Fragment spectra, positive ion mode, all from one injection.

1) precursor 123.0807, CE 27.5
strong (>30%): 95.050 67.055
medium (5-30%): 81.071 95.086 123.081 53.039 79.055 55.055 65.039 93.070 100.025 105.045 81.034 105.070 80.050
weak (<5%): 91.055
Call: C8H11O+; most likely C8H10O as [M+H]+. No structure assigned.
Structure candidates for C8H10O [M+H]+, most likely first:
- 4-Ethylphenol, CCc1ccc(O)cc1, p=6%
- 2-Phenylethanol, OCCc1ccccc1, p=3%
- 2-Ethylphenol, CCc1ccccc1O, p=3%
- something else, p=88%
Peak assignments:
- 53.039 C4H5+ loss of C4H6O
- 55.055 C4H7+ loss of C4H4O
- 65.039 C5H5+ loss of C3H6O
- 67.055 C5H7+ loss of C3H4O
- 79.055 C6H7+ loss of C2H4O
- 81.034 C5H5O+ loss of C3H6
- 81.071 C6H9+ loss of C2H2O
- 91.055 C7H7+ loss of CH4O
- 93.070 C7H9+ loss of CH2O
- 95.050 C6H7O+ loss of C2H4
- 95.086 C7H11+ loss of CO
- 105.070 C8H9+ loss of H2O
- 123.081 C8H11O+ (precursor)

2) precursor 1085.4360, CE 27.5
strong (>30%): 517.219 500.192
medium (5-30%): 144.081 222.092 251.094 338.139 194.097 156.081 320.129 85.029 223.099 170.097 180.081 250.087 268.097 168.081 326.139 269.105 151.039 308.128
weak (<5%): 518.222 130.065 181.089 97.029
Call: By mass alone: 170.097 C12H12N+, 156.081 C11H10N+, 144.081 C10H10N+, 85.029 C4H5O2+.

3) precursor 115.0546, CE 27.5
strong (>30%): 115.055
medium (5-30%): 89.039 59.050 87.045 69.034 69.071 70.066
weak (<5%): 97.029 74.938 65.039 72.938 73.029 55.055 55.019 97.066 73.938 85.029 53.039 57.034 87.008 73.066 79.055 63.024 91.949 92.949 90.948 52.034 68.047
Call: By mass alone: 89.039 C7H5+, 63.024 C5H3+.

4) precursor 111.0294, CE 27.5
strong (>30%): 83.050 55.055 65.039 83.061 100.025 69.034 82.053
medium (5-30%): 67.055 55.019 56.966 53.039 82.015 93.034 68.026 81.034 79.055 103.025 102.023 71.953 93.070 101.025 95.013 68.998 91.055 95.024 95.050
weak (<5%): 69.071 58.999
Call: No confident match or formula.

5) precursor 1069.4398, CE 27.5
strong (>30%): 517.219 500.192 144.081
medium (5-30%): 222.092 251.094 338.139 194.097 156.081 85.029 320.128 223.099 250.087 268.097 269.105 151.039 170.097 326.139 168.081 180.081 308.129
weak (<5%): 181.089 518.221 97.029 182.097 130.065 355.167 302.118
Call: By mass alone: 170.097 C12H12N+, 156.081 C11H10N+, 144.081 C10H10N+, 85.029 C4H5O2+.

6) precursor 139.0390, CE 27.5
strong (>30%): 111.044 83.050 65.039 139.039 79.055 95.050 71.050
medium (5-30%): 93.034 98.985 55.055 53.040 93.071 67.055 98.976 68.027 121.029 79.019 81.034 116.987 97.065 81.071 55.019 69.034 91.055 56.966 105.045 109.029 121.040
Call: C7H7O3+; most likely C7H6O3 as [M+H]+. No structure assigned.
Structure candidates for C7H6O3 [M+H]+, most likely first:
- COC1=CC(=O)C=CC1=O, p=12%
- 4-methoxycyclohexa-3,5-diene-1,2-dione, COC1=CC(=O)C(=O)C=C1, p=9%
- 3-methoxy-[1,2]benzoquinone, COC1=CC=CC(=O)C1=O, p=7%
- 2-hydroxy-5-methylcyclohexa-2,5-diene-1,4-dione, CC1=CC(=O)C(O)=CC1=O, p=5%
- 4-(hydroxymethyl)cyclohexa-3,5-diene-1,2-dione, O=C1C=CC(CO)=CC1=O, p=4%
- something else, p=63%
Peak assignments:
- 53.040 C4H5+ loss of C3H2O3
- 55.019 C3H3O+ loss of C4H4O2
- 55.055 C4H7+ loss of C3O3
- 65.039 C5H5+ loss of C2H2O3
- 67.055 C5H7+ loss of C2O3
- 69.034 C4H5O+ loss of C3H2O2
- 79.019 C5H3O+ loss of C2H4O2
- 81.034 C5H5O+ loss of C2H2O2
- 83.050 C5H7O+ loss of C2O2
- 93.034 C6H5O+ loss of CH2O2
- 95.050 C6H7O+ loss of CO2
- 109.029 C6H5O2+ loss of CH2O
- 111.044 C6H7O2+ loss of CO
- 121.029 C7H5O2+ loss of H2O
- 139.039 C7H7O3+ (precursor)

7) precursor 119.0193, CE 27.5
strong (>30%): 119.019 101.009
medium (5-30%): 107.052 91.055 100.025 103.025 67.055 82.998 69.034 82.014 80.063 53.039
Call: Reads as magnesium adduct ion (MgC2H7O4+).

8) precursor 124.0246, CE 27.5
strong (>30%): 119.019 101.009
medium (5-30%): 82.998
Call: Reads as magnesium adduct ion (MgC4H6NO2+).

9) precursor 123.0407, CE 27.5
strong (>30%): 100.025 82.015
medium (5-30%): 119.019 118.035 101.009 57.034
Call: Reads as magnesium adduct ion (MgC4H7N2O+).

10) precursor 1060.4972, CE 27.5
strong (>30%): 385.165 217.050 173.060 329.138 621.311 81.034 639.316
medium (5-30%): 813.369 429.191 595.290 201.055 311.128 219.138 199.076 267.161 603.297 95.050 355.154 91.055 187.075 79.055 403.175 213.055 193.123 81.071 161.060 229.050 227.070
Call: By mass alone: 95.050 C6H7O+, 91.055 C7H7+, 81.071 C6H9+, 81.034 C5H5O+, 79.055 C6H7+.

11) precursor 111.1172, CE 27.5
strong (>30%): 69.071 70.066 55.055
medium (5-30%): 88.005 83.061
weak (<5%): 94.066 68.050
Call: Mass differences fit C3H6 to 69.071, C4H8 to 55.055.

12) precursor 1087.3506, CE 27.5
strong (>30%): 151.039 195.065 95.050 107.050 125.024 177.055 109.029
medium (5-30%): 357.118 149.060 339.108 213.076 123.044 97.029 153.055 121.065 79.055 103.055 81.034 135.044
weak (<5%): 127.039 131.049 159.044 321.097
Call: [M+H]+ of C48H62O28; a weak lead is O=C(O)C1=COC(OC2OC(CO)C(O)C(O)C2O)C2C(COC(=O)C3=COC(OC4OC(CO)C(O)C(O)C4O)C4C(COC(=O)C5=COC(OC6OC(CO)C(O)C(O)C6O)C6C(CO)=CCC56)=CCC34)=CCC12 or something close to it.
Structure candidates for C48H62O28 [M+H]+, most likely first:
- O=C(O)C1=COC(OC2OC(CO)C(O)C(O)C2O)C2C(COC(=O)C3=COC(OC4OC(CO)C(O)C(O)C4O)C4C(COC(=O)C5=COC(OC6OC(CO)C(O)C(O)C6O)C6C(CO)=CCC56)=CCC34)=CCC12, p=22%
- something else, p=78%
Peak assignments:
- 79.055 C6H7+
- 81.034 C5H5O+
- 95.050 C6H7O+
- 97.029 C5H5O2+
- 103.055 C8H7+
- 107.050 C7H7O+
- 109.029 C6H5O2+
- 121.065 C8H9O+
- 123.044 C7H7O2+
- 125.024 C6H5O3+
- 127.039 C6H7O3+
- 131.049 C9H7O+
- 135.044 C8H7O2+
- 149.060 C9H9O2+
- 151.039 C8H7O3+
- 153.055 C8H9O3+
- 159.044 C10H7O2+
- 177.055 C10H9O3+
- 195.065 C10H11O4+
- 213.076 C10H13O5+
- 321.097 C16H17O7+
- 339.108 C16H19O8+
- 357.118 C16H21O9+

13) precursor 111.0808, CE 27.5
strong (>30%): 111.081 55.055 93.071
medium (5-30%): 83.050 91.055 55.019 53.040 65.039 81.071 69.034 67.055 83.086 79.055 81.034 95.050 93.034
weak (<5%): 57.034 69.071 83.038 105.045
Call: C7H11O+; most likely C7H10O as [M+H]+. No structure assigned.
Peak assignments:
- 53.040 C4H5+ loss of C3H6O
- 55.019 C3H3O+ loss of C4H8
- 55.055 C4H7+ loss of C3H4O
- 57.034 C3H5O+ loss of C4H6
- 65.039 C5H5+ loss of C2H6O
- 67.055 C5H7+ loss of C2H4O
- 69.034 C4H5O+ loss of C3H6
- 69.071 C5H9+ loss of C2H2O
- 79.055 C6H7+ loss of CH4O
- 81.034 C5H5O+ loss of C2H6
- 81.071 C6H9+ loss of CH2O
- 83.050 C5H7O+ loss of C2H4
- 83.086 C6H11+ loss of CO
- 93.071 C7H9+ loss of H2O
- 95.050 C6H7O+ loss of CH4
- 111.081 C7H11O+ (precursor)

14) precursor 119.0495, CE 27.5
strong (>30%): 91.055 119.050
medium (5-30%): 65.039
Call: Composition C8H7O+; not identified further.
Structure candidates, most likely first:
- Phenylacetic acid, O=C(O)Cc1ccccc1 as [M+H-H2O]+, p=30%
- 4-ethenylidenecyclohexa-2,5-dien-1-one, C=C=C1C=CC(=O)C=C1 as [M+H]+, p=4%
- something else, p=66%
Peak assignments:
- 65.039 C5H5+ loss of C3H2O
- 91.055 C7H7+ loss of CO
- 119.050 C8H7O+ (precursor)

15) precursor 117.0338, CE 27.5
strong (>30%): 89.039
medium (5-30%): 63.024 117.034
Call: Ion formula probably C8H5O+.
Peak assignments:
- 63.024 C5H3+ loss of C3H2O
- 89.039 C7H5+ loss of CO
- 117.034 C8H5O+ (precursor)

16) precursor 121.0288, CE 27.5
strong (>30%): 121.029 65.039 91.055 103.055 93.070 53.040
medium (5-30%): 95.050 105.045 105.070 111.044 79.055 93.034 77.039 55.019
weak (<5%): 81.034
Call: [M+H-H2O]+ of C7H6O3, probably Salicylic acid, O=C(O)c1ccccc1O.

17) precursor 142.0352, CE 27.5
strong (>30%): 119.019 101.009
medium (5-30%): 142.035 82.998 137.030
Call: Reads as magnesium adduct ion (MgC4H8NO3+).

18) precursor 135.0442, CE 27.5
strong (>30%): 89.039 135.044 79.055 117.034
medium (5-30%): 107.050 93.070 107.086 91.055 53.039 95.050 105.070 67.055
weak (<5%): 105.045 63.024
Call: C8H7O2+; most likely C8H6O2 as [M+H]+. No structure assigned.
Structure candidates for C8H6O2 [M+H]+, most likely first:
- Phthalide, O=C1OCc2ccccc21, p=5%
- cycloocta-2,5,7-triene-1,4-dione, O=c1ccccc(=O)cc1, p=5%
- 4H-1-benzofuran-2-one, O=C1C=C2CC=CC=C2O1, p=4%
- Phthalaldehyde, O=Cc1ccccc1C=O, p=3%
- something else, p=83%
Peak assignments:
- 53.039 C4H5+ loss of C4H2O2
- 63.024 C5H3+ loss of C3H4O2
- 79.055 C6H7+ loss of C2O2
- 89.039 C7H5+ loss of CH2O2
- 91.055 C7H7+ loss of CO2
- 107.050 C7H7O+ loss of CO
- 117.034 C8H5O+ loss of H2O
- 135.044 C8H7O2+ (precursor)

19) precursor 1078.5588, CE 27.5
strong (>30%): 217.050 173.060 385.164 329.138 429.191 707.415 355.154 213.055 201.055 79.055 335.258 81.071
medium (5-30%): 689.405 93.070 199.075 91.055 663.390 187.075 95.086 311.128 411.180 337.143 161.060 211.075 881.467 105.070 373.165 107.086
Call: By mass alone: 107.086 C8H11+, 105.070 C8H9+, 95.086 C7H11+, 93.070 C7H9+, 91.055 C7H7+, 81.071 C6H9+, 79.055 C6H7+. Possible markers: 91.055 (benzyl or tropylium).

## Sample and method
Study organism: Nyssa sinensis
MS platform: Q Exactive
Project: Reference metabolome of Nyssa sinensis, several tissues, redundant spectra removed
